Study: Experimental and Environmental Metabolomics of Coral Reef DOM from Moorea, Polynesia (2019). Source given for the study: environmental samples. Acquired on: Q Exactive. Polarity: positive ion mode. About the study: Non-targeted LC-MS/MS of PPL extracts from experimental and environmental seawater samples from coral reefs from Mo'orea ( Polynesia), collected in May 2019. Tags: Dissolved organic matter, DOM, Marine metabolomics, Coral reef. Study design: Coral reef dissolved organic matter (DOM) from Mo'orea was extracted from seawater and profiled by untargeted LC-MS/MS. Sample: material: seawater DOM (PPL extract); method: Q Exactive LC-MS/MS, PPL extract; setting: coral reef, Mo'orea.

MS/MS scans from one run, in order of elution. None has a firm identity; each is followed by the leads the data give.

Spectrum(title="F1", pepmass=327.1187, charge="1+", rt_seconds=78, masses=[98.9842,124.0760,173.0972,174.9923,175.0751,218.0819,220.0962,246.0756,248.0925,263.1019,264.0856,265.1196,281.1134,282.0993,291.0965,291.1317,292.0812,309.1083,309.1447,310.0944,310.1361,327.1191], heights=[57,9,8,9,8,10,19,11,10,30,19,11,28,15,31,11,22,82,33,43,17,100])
The ion is C14H19N2O7+.

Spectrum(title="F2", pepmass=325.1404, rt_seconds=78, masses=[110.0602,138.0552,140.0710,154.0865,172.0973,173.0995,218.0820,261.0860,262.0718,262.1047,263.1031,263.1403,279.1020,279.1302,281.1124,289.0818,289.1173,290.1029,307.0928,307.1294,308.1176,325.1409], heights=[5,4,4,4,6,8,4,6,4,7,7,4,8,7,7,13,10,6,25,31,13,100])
C15H21N2O6+; most likely C15H20N2O6 as [M+H]+. No structure assigned.

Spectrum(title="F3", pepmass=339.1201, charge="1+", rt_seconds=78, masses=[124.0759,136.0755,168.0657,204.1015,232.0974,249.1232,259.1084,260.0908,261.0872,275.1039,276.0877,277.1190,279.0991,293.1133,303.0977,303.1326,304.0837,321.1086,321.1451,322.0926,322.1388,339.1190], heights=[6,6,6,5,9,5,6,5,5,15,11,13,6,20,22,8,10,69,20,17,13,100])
C15H19N2O7+; most likely C15H18N2O7 as [M+H]+. No structure assigned. Confidence 0.85.
Annotated peaks: 124.0759 C7H10NO+; 136.0755 C8H10NO+; 168.0657 C8H10NO3+; 204.1015 C12H14NO2+; 232.0974 C13H14NO3+; 249.1232 C13H17N2O3+; 259.1084 C14H15N2O3+; 261.0872 C13H13N2O4+; 275.1039 C14H15N2O4+; 276.0877 C14H14NO5+; 277.1190 C14H17N2O4+; 293.1133 C14H17N2O5+; 303.0977 C15H15N2O5+; 321.1086 C15H17N2O6+; 322.0926 C15H16NO7+; 339.1190 C15H19N2O7+ (precursor)

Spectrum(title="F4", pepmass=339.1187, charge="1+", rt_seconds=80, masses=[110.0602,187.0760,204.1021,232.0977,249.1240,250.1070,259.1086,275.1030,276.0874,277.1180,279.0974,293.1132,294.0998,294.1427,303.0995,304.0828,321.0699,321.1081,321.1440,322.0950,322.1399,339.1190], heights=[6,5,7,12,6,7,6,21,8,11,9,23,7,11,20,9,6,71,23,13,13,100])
C15H19N2O7+; most likely C15H18N2O7 as [M+H]+. No structure assigned. Confidence 0.85.
Annotated peaks: 110.0602 C6H8NO+; 187.0760 C12H11O2+; 204.1021 C12H14NO2+; 232.0977 C13H14NO3+; 249.1240 C13H17N2O3+; 250.1070 C13H16NO4+; 259.1086 C14H15N2O3+; 275.1030 C14H15N2O4+; 276.0874 C14H14NO5+; 277.1180 C14H17N2O4+; 279.0974 C13H15N2O5+; 293.1132 C14H17N2O5+; 304.0828 C15H14NO6+; 321.1081 C15H17N2O6+; 339.1190 C15H19N2O7+ (precursor)

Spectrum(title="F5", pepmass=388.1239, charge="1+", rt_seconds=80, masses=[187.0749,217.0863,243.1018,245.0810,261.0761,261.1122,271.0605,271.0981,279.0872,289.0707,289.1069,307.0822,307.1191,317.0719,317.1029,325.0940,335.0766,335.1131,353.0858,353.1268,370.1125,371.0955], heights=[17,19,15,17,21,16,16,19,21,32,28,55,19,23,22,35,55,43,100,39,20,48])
C16H22NO10+; most likely C16H18O10 as [M+NH4]+. No structure assigned.

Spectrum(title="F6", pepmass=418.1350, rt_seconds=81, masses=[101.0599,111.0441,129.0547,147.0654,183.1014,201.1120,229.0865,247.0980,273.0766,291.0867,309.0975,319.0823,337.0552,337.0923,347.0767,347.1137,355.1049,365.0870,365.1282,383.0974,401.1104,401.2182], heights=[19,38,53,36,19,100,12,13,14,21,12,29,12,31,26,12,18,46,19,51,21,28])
C17H24NO11+; most likely C17H20O11 as [M+NH4]+. No structure assigned. Confidence 0.88.
Annotated peaks: 101.0599 C5H9O2+; 111.0441 C6H7O2+; 129.0547 C6H9O3+; 147.0654 C6H11O4+; 183.1014 C10H15O3+; 201.1120 C10H17O4+; 229.0865 C14H13O3+; 273.0766 C15H13O5+; 291.0867 C15H15O6+; 309.0975 C15H17O7+; 319.0823 C16H15O7+; 337.0552 C15H13O9+; 337.0923 C16H17O8+; 347.0767 C17H15O8+; 365.0870 C17H17O9+; 383.0974 C17H19O10+

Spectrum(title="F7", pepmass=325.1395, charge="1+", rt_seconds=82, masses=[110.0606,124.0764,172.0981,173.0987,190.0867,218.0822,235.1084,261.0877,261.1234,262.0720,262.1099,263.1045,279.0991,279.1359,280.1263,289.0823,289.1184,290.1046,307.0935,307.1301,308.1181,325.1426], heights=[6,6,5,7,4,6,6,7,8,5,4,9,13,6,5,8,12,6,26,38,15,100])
Losses from the precursor: H2O to 307.1301, 2 H2O to 289.1184, CH2O2 + H2O to 261.1234. By mass alone: 110.0606 C6H8NO+.

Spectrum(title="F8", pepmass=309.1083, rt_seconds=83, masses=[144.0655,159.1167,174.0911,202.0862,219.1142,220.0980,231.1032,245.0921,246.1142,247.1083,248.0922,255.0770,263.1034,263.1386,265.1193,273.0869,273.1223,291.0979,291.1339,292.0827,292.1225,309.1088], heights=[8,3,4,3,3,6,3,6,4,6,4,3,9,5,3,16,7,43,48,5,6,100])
C14H17N2O6+; most likely C14H16N2O6 as [M+H]+. No structure assigned. Confidence 0.84.
Candidates for C14H16N2O6 [M+H]+, with the chance of each: Indicaxanthin, O=C([O-])C1=CC(=CC=[N+]2CCCC2C(=O)O)CC(C(=O)O)N1: 10%; something else: 90%
Annotated peaks: 144.0655 C6H10NO3+; 159.1167 C12H15+; 174.0911 C11H12NO+; 202.0862 C12H12NO2+; 220.0980 C12H14NO3+; 245.0921 C13H13N2O3+; 247.1083 C13H15N2O3+; 248.0922 C13H14NO4+; 255.0770 C14H11N2O3+; 263.1034 C13H15N2O4+; 265.1193 C13H17N2O4+; 273.0869 C14H13N2O4+; 291.0979 C14H15N2O5+; 292.0827 C14H14NO6+; 309.1088 C14H17N2O6+ (precursor)

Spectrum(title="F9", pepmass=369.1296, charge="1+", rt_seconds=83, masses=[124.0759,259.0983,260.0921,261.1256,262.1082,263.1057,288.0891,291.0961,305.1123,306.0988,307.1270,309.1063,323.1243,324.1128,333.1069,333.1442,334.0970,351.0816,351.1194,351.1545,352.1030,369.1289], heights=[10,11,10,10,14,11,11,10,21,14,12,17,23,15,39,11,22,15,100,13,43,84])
The ion is C16H21N2O8+. A better scan would help confirm this.

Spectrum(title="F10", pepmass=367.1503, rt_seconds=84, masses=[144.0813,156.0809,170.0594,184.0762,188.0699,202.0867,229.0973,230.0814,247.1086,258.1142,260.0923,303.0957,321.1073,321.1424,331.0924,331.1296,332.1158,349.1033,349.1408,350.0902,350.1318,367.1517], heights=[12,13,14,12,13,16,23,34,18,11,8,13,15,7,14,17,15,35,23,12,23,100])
Losses from the precursor: H2O to 349.1408, 2 H2O to 331.1296. By mass alone: 156.0809 C11H10N+, 144.0813 C10H10N+.

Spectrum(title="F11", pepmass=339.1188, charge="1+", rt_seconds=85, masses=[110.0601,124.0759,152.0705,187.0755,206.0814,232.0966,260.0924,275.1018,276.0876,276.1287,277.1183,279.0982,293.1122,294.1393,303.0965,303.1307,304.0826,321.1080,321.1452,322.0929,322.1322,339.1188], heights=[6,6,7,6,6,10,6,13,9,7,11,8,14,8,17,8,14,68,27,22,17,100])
C15H19N2O7+; most likely C15H18N2O7 as [M+H]+. No structure assigned. Confidence 0.86.
Annotated peaks: 110.0601 C6H8NO+; 124.0759 C7H10NO+; 152.0705 C8H10NO2+; 187.0755 C12H11O2+; 206.0814 C11H12NO3+; 232.0966 C13H14NO3+; 260.0924 C14H14NO4+; 276.0876 C14H14NO5+; 277.1183 C14H17N2O4+; 279.0982 C13H15N2O5+; 304.0826 C15H14NO6+; 321.1080 C15H17N2O6+; 322.0929 C15H16NO7+; 339.1188 C15H19N2O7+ (precursor)

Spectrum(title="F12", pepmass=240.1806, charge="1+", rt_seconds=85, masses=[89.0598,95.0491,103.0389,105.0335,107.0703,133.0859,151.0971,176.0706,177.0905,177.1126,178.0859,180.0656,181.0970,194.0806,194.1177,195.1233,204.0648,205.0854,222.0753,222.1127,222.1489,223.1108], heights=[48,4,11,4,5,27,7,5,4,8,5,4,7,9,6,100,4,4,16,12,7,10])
C10H26NO5+; most likely C10H22O5 as [M+NH4]+. No structure assigned. A better scan would help confirm this. Confidence 0.82.
Annotated peaks: 89.0598 C4H9O2+; 103.0389 C4H7O3+; 107.0703 C4H11O3+; 151.0971 C6H15O4+; 177.1126 C8H17O4+; 195.1233 C8H19O5+

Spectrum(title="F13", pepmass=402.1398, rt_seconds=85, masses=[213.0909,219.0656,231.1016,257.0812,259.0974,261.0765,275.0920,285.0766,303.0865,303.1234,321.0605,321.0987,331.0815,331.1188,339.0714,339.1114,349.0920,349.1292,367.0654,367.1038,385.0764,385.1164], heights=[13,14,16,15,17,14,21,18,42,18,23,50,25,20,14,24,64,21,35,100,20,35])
C17H24NO10+; most likely C17H20O10 as [M+NH4]+. No structure assigned.

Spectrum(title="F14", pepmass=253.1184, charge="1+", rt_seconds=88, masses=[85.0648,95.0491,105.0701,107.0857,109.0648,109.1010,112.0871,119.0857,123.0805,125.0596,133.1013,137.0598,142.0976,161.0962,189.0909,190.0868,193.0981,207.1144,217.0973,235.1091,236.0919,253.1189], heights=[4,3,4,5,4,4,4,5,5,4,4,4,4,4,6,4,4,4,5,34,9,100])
The ion is C12H17N2O4+. Confidence 0.94.
Candidates for C12H16N2O4 [M+H]+, with the chance of each: 3-ethyl-2,5-pyrazinedipropanoic acid, CCc1nc(CCC(=O)O)cnc1CCC(=O)O: 19%; 2-amino-5-(4-methoxyanilino)-5-oxopentanoic acid, COc1ccc(NC(=O)CCC(N)C(=O)O)cc1: 4%; something else: 77%
Annotated peaks: 85.0648 C5H9O+; 95.0491 C6H7O+; 105.0701 C8H9+; 107.0857 C8H11+; 109.0648 C7H9O+; 109.1010 C8H13+; 119.0857 C9H11+; 123.0805 C8H11O+; 125.0596 C7H9O2+; 133.1013 C10H13+; 137.0598 C8H9O2+; 161.0962 C11H13O+; 190.0868 C11H12NO2+; 193.0981 C10H13N2O2+; 217.0973 C12H13N2O2+; 236.0919 C12H14NO4+; 253.1189 C12H17N2O4+ (precursor)

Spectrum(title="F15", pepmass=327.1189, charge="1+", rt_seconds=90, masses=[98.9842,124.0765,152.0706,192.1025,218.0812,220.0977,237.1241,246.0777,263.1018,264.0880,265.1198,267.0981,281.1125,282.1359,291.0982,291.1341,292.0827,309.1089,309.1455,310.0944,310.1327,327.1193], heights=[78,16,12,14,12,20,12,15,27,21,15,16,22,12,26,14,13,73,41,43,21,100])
The ion is C14H19N2O7+. Confidence 0.92.
Annotated peaks: 124.0765 C7H10NO+; 152.0706 C8H10NO2+; 192.1025 C11H14NO2+; 218.0812 C12H12NO3+; 220.0977 C12H14NO3+; 237.1241 C12H17N2O3+; 267.0981 C12H15N2O5+; 281.1125 C13H17N2O5+; 291.0982 C14H15N2O5+; 292.0827 C14H14NO6+; 309.1089 C14H17N2O6+; 327.1193 C14H19N2O7+ (precursor)

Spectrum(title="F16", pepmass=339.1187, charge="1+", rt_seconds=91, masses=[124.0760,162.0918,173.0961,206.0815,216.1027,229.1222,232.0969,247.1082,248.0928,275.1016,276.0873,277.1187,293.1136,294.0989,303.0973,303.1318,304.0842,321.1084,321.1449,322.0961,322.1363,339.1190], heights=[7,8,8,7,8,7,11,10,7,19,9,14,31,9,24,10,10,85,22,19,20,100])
C15H19N2O7+; most likely C15H18N2O7 as [M+H]+. No structure assigned. Confidence 0.84.
Annotated peaks: 124.0760 C7H10NO+; 162.0918 C10H12NO+; 173.0961 C12H13O+; 206.0815 C11H12NO3+; 216.1027 C13H14NO2+; 232.0969 C13H14NO3+; 247.1082 C13H15N2O3+; 248.0928 C13H14NO4+; 276.0873 C14H14NO5+; 277.1187 C14H17N2O4+; 293.1136 C14H17N2O5+; 303.0973 C15H15N2O5+; 321.1084 C15H17N2O6+; 339.1190 C15H19N2O7+ (precursor)

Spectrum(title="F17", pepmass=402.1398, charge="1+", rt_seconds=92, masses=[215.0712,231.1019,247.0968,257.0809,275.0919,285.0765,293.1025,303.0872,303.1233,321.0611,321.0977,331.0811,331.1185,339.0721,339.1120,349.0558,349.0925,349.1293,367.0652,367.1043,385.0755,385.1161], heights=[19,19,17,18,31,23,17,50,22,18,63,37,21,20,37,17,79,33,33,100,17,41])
C17H24NO10+; most likely C17H20O10 as [M+NH4]+. No structure assigned. Confidence 0.97.
Annotated peaks: 215.0712 C13H11O3+; 231.1019 C14H15O3+; 247.0968 C14H15O4+; 257.0809 C15H13O4+; 275.0919 C15H15O5+; 285.0765 C16H13O5+; 293.1025 C15H17O6+; 303.0872 C16H15O6+; 321.0611 C15H13O8+; 321.0977 C16H17O7+; 331.0811 C17H15O7+; 339.0721 C15H15O9+; 349.0925 C17H17O8+

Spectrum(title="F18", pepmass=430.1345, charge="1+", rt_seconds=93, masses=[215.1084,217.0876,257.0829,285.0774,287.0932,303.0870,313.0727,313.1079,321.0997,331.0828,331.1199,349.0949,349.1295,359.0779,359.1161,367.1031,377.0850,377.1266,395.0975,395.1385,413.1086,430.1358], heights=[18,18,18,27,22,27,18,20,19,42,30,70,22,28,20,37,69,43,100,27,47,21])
C18H24NO11+; most likely C18H20O11 as [M+NH4]+. No structure assigned.

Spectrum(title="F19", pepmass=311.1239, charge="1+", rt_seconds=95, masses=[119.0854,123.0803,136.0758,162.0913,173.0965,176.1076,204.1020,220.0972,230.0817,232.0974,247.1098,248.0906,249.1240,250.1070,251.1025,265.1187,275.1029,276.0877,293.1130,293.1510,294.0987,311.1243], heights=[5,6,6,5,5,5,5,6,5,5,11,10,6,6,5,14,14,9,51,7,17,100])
C14H19N2O6+; most likely C14H18N2O6 as [M+H]+. No structure assigned. Confidence 0.85.
Annotated peaks: 119.0854 C9H11+; 123.0803 C8H11O+; 136.0758 C8H10NO+; 162.0913 C10H12NO+; 173.0965 C12H13O+; 176.1076 C11H14NO+; 204.1020 C12H14NO2+; 220.0972 C12H14NO3+; 230.0817 C13H12NO3+; 232.0974 C13H14NO3+; 249.1240 C13H17N2O3+; 250.1070 C13H16NO4+; 251.1025 C12H15N2O4+; 265.1187 C13H17N2O4+; 275.1029 C14H15N2O4+; 276.0877 C14H14NO5+; 293.1130 C14H17N2O5+; 311.1243 C14H19N2O6+ (precursor)

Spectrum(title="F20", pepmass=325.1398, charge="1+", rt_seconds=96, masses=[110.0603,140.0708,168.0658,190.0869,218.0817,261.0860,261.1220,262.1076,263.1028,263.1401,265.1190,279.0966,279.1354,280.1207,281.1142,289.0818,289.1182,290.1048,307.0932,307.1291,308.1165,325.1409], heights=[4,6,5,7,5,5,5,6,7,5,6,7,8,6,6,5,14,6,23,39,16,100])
C15H21N2O6+; most likely C15H20N2O6 as [M+H]+. No structure assigned. Confidence 0.74.
Annotated peaks: 110.0603 C6H8NO+; 140.0708 C7H10NO2+; 168.0658 C8H10NO3+; 190.0869 C11H12NO2+; 218.0817 C12H12NO3+; 262.1076 C14H16NO4+; 263.1028 C13H15N2O4+; 263.1401 C14H19N2O3+; 265.1190 C13H17N2O4+; 281.1142 C13H17N2O5+; 289.1182 C15H17N2O4+; 307.1291 C15H19N2O5+; 325.1409 C15H21N2O6+ (precursor)

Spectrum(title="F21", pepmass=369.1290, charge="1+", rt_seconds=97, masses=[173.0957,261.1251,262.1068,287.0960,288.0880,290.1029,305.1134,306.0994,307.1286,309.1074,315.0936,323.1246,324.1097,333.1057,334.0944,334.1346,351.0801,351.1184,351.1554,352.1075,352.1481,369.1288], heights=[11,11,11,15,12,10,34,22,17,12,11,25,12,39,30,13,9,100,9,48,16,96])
Ion formula probably C16H21N2O8+. A better scan would help confirm this.

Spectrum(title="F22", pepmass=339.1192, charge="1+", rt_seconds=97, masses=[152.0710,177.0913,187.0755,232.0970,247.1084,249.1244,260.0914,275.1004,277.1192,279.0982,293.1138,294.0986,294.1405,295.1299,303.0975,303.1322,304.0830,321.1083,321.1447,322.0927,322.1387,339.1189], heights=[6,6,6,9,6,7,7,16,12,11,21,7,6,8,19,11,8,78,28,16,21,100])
C15H19N2O7+; most likely C15H18N2O7 as [M+H]+. No structure assigned. Confidence 0.86.
Annotated peaks: 152.0710 C8H10NO2+; 177.0913 C11H13O2+; 187.0755 C12H11O2+; 232.0970 C13H14NO3+; 247.1084 C13H15N2O3+; 249.1244 C13H17N2O3+; 260.0914 C14H14NO4+; 275.1004 C11H17NO7+•; 277.1192 C14H17N2O4+; 279.0982 C13H15N2O5+; 293.1138 C14H17N2O5+; 295.1299 C14H19N2O5+; 303.0975 C15H15N2O5+; 321.1083 C15H17N2O6+; 322.0927 C15H16NO7+; 339.1189 C15H19N2O7+ (precursor)
